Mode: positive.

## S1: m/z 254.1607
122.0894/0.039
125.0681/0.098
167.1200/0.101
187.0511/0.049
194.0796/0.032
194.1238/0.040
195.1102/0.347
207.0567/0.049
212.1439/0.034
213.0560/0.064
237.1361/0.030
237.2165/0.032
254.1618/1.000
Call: Tentative composition C11H20N5O2+. This scan alone may not settle the call. tR 0.6 min.

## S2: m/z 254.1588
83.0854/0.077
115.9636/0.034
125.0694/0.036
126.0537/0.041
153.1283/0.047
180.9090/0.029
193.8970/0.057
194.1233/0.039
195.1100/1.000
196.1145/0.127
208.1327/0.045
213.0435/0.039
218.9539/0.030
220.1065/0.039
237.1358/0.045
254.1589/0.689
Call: Tentative formulas, best first: C10H24NO6+, score 0.50. Fragments with one fitting formula: 83.0854 C6H11+. tR 0.6 min.

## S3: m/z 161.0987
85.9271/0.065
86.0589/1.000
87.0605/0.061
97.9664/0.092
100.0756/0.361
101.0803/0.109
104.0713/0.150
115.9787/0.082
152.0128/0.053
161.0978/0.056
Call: Tentative composition C8H17OS+. This scan alone may not settle the call. Much of the strong signal is not assigned to this ion. tR 0.7 min.

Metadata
Source: Homo sapiens
Acquired on: maXis
Study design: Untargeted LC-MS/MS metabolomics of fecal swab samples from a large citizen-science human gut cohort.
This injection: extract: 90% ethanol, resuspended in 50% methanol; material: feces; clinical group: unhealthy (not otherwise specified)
Title: AmericanGut3K dataset
Keywords: Fecal
Accession: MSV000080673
